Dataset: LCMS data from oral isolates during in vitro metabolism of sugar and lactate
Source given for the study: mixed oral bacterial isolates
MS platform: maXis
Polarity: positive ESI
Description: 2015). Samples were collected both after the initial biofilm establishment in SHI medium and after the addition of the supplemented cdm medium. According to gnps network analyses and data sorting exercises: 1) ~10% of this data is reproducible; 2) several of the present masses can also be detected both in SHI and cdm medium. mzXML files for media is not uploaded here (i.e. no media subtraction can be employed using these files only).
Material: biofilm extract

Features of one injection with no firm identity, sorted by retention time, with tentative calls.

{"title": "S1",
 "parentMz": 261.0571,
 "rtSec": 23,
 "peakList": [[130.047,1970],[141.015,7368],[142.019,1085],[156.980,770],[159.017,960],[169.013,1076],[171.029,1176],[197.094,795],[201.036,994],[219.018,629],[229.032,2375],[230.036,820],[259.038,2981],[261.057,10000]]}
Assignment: Neutral losses: C2H4O2 to 201.036.

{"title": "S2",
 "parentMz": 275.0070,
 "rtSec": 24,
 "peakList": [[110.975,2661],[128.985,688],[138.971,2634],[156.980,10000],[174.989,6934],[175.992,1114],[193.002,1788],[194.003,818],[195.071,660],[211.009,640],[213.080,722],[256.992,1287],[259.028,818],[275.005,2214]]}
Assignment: Reads as metal adduct ion. Confidence 0.84.

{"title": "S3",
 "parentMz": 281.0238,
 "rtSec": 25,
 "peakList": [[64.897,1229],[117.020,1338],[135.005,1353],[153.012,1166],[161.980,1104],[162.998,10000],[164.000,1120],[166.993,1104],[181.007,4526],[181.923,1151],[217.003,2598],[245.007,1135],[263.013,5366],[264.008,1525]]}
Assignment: Neutral losses: H2O to 263.013.

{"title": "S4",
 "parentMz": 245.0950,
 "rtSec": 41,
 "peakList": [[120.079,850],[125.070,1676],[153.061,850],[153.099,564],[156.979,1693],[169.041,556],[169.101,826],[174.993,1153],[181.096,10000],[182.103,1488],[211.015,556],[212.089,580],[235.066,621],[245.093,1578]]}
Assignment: Ion C10H17N2O3S+, likely [M+H]+ of C10H16N2O3S; structure open. This scan alone may not settle the call. Confidence 0.81.
Fragment ions: 245.093 = C10H17N2O3S+ precursor | 181.096 = C9H13N2O2+ loss of CH4OS | 169.041 = C7H9N2OS+ loss of C3H8O2 | 125.070 = C6H9N2O+ | 120.079 = C8H10N+
Possible structures for C10H16N2O3S [M+H]+ (probability): 0.15 Cyclo(L-Pro-OMet), C[S+]([O-])CCC1NC(=O)C2CCCN2C1=O | 0.85 something else

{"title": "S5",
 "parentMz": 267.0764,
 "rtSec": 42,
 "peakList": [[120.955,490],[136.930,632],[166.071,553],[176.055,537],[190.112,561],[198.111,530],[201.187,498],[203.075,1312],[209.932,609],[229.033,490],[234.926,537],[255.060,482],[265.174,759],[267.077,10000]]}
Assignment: Best ion formula, uncertain: C10H16N2NaO3S+. This scan alone may not settle the call.

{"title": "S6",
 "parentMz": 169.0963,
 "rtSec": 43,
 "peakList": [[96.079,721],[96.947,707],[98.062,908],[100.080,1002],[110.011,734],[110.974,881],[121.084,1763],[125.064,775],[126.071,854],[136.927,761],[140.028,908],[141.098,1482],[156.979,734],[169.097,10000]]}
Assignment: Best ion formula, uncertain: C8H13N2O2+. This scan alone may not settle the call.

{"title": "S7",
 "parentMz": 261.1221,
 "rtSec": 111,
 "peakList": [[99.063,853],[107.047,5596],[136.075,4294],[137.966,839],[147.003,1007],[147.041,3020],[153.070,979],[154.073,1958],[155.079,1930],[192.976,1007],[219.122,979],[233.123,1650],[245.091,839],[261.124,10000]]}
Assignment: Tentatively cyclo(tyrosyl-prolyl), O=C1NC(Cc2ccc(O)cc2)C(=O)N2CCCC12 or a related isomer (C14H16N2O3, [M+H]+).

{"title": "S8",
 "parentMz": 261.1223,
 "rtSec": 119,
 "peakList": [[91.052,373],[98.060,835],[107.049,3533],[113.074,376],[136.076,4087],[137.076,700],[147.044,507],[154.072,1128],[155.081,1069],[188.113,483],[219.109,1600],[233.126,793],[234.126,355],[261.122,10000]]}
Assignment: [M+H]+ of C14H16N2O3; probably cyclo(tyrosyl-prolyl), O=C1NC(Cc2ccc(O)cc2)C(=O)N2CCCC12 or a near isomer. Likely class: Carboxylic acids and derivatives. Confidence 0.82.
Fragment ions: 233.126 = C13H17N2O2+ loss of CO | 155.081 = C7H11N2O2+ | 147.044 = C9H7O2+ | 136.076 = C8H10NO+ | 107.049 = C7H7O+ | 98.060 = C5H8NO+ | 91.052 = C2H7N2O2+
Possible structures for C14H16N2O3 [M+H]+ (probability): 0.82 cyclo(tyrosyl-prolyl), O=C1NC(Cc2ccc(O)cc2)C(=O)N2CCCC12 | 0.04 O=C1NC2CCCN(C2=O)C1Cc1ccc(O)cc1 | 0.14 something else

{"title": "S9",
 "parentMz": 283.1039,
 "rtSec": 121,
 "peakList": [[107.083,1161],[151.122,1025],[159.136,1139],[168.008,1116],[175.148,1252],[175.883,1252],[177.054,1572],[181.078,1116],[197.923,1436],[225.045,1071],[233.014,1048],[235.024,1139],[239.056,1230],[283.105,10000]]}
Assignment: Best ion formula, uncertain: C14H16N2NaO3+. This ion alone may not settle the call.

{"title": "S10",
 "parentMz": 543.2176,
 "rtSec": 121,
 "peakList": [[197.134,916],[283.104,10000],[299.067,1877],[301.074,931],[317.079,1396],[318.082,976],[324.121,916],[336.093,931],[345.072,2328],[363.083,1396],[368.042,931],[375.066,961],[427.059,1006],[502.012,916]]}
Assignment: Composition C28H32N4NaO6+; not identified further. This scan alone may not settle the call. Confidence 0.92.
Fragment ions: 375.066 = C17H12N4NaO5+ | 318.082 = C16H13N3NaO3+ | 301.074 = C17H9N4O2+ | 197.134 = C15H17+

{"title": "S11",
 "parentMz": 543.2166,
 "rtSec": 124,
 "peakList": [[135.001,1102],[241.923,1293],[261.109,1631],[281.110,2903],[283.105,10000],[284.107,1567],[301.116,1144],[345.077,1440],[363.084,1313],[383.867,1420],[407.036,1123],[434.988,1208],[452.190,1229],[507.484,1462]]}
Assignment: Composition C28H32N4NaO6+; not identified further. This scan alone may not settle the call. Confidence 0.93.
Fragment ions: 452.190 = C26H27N3NaO3+ loss of C2H5NO3

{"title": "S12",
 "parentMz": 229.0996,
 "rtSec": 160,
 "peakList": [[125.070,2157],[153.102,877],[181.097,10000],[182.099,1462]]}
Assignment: Tentatively cyclo(methionylpropyl), CSCCC1NC(=O)C2CCCN2C1=O or a related isomer (C10H16N2O2S, [M+H]+). Confidence 0.57.
Fragment ions: 181.097 = C9H13N2O2+ loss of CH4S | 153.102 = C8H13N2O+ loss of C2H4OS | 125.070 = C6H9N2O+
Possible structures for C10H16N2O2S [M+H]+ (probability): 0.57 cyclo(methionylpropyl), CSCCC1NC(=O)C2CCCN2C1=O | 0.43 something else

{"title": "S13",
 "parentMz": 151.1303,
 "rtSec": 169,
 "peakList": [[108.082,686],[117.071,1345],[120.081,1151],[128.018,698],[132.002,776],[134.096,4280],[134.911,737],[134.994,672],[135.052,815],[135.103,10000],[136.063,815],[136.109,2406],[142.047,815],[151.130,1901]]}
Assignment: No confident match or formula.

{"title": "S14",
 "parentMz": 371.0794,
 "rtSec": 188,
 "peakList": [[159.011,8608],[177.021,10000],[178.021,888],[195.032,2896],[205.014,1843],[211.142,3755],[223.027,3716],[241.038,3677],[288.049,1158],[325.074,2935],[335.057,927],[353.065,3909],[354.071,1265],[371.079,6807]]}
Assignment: Candidate ion formulas, none certain: C15H16N4NaO4S+, score 0.08. Neutral losses: H2O to 353.065, CH2O2 to 325.074.

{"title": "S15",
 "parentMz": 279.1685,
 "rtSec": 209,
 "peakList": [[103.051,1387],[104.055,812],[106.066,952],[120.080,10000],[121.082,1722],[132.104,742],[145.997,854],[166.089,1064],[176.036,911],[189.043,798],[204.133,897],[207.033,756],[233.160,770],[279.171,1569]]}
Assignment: Ion C15H23N2O3+, likely [M+H]+ of C15H22N2O3; structure open. Likely class: Carboxylic acids and derivatives. This scan alone may not settle the call. Confidence 0.79.
Fragment ions: 279.171 = C15H23N2O3+ precursor | 132.104 = C6H14NO2+ | 120.080 = C8H10N+ | 106.066 = C7H8N+ | 103.051 = C3H7N2O2+

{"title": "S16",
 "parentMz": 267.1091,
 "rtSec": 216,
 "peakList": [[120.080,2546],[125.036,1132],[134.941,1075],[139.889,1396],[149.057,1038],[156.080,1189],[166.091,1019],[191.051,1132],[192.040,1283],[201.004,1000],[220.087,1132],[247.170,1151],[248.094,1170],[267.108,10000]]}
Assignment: Best ion formula, uncertain: C14H16N2NaO2+. This ion alone may not settle the call.

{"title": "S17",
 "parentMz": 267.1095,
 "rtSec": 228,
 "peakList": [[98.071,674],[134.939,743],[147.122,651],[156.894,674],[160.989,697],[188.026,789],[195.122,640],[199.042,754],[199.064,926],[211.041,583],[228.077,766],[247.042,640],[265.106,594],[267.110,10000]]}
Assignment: Composition C14H16N2NaO2+; not identified further. This ion alone may not settle the call.

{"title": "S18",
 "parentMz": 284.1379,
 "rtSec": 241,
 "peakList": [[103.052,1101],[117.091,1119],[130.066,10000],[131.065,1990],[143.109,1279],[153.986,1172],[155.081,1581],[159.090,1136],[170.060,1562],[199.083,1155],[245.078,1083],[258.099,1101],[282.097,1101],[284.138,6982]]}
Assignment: Tentatively cyclo(L-Trp-L-Pro), O=C1NC(Cc2c[nH]c3ccccc23)C(=O)N2CCCC12 or a related isomer (C16H17N3O2, [M+H]+). This scan alone may not settle the call. Confidence 0.52.
Fragment ions: 284.138 = C16H18N3O2+ precursor | 170.060 = C11H8NO+ | 159.090 = C10H11N2+ | 155.081 = C7H11N2O2+ | 130.066 = C9H8N+ | 117.091 = C6H13O2+ | 103.052 = C8H7+
Possible structures for C16H17N3O2 [M+H]+ (probability): 0.52 cyclo(L-Trp-L-Pro), O=C1NC(Cc2c[nH]c3ccccc23)C(=O)N2CCCC12 | 0.48 something else

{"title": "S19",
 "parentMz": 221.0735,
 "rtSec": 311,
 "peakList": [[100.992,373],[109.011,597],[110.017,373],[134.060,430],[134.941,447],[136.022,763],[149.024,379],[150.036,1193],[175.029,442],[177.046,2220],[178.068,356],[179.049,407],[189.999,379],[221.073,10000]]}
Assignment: Tentatively 2-(4-Morpholinyl)benzothiazole, c1ccc2sc(N3CCOCC3)nc2c1 (C11H12N2OS, [M+H]+). Likely class: Benzothiazoles. Confidence 0.57.
Fragment ions: 221.073 = C11H13N2OS+ precursor | 178.068 = C10H12NS+ loss of HNCO | 177.046 = C9H9N2S+ loss of C2H4O | 150.036 = C8H8NS+ loss of C3H5NO | 136.022 = C7H6NS+ loss of C4H7NO | 134.060 = C8H8NO+ loss of C3H5NS | 109.011 = C6H5S+
Possible structures for C11H12N2OS [M+H]+ (probability): 0.57 2-(4-Morpholinyl)benzothiazole, c1ccc2sc(N3CCOCC3)nc2c1 | 0.43 something else

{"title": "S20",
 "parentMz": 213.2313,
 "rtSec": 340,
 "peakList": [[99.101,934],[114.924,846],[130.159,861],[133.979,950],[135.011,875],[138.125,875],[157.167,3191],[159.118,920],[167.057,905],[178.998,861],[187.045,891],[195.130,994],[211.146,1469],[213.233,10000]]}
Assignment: Neutral losses: C4H8 to 157.167. By mass alone: 130.159 C8H20N+.

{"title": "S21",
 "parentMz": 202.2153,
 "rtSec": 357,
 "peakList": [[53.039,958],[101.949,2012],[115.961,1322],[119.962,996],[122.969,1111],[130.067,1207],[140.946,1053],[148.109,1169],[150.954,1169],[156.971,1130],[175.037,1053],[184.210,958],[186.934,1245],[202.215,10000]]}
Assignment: Best ion formula, uncertain: C12H28NO+. This scan alone may not settle the call. Much of the strong signal is not assigned to this ion.

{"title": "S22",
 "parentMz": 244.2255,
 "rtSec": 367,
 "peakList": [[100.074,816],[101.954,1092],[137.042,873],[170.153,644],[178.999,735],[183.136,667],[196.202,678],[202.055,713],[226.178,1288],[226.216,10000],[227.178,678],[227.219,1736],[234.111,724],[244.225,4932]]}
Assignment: Ion C14H30NO2+, likely [M+H]+ of C14H29NO2; structure open. This scan alone may not settle the call. Confidence 0.83.
Fragment ions: 244.225 = C14H30NO2+ precursor | 226.216 = C14H28NO+ loss of H2O | 170.153 = C10H20NO+ loss of C4H10O | 100.074 = C5H10NO+

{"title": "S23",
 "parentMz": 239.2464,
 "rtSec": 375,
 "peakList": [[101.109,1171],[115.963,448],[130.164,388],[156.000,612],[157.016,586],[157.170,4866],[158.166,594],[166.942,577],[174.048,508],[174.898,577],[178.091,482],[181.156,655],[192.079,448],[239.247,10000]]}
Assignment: Ion C15H31N2+, likely [M+H]+ of C15H30N2; structure open. Likely class: Organonitrogen compounds. This scan alone may not settle the call. Confidence 0.80.
Fragment ions: 239.247 = C15H31N2+ precursor | 157.170 = C9H21N2+ loss of C6H10 | 101.109 = C5H13N2+
Possible structures for C15H30N2 [M+H]+ (probability): 0.16 CCCCN(C=NC1CCCCC1)CCCC (in silico) | 0.84 something else

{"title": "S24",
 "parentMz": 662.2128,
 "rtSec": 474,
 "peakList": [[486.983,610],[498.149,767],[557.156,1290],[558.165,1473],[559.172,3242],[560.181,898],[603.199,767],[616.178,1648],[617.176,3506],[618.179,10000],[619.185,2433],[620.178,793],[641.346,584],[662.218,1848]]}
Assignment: Candidate ion formulas, none certain: C31H36NO15+, score 0.19.

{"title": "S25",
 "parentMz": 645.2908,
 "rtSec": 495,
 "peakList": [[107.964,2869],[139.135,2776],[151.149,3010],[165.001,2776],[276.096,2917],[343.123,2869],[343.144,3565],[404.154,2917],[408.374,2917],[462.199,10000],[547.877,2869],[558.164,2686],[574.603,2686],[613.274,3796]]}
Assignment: By mass alone: 151.149 C11H19+.

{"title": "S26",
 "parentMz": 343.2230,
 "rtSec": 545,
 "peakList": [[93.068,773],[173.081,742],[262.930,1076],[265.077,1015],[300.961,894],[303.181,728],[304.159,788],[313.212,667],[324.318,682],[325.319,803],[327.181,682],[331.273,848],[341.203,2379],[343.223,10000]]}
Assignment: Best ion formula, uncertain: C20H32NaO3+. This scan alone may not settle the call.

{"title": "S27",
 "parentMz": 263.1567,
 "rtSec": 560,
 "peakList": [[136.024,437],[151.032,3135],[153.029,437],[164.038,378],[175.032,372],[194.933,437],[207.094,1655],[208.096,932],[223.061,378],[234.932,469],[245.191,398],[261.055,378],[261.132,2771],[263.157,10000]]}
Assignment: Best ion formula, uncertain: C15H23N2S+. This scan alone may not settle the call.

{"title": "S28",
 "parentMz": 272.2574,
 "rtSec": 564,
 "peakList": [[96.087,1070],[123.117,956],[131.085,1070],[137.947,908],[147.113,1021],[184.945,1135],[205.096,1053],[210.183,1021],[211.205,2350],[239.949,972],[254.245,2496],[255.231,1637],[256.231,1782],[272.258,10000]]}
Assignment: Best ion formula, uncertain: C16H34NO2+.

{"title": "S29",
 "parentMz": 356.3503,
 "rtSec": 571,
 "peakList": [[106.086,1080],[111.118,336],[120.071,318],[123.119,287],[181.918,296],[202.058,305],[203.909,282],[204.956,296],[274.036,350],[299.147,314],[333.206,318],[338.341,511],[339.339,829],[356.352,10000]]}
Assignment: Best ion formula, uncertain: C22H46NO2+. This scan alone may not settle the call.
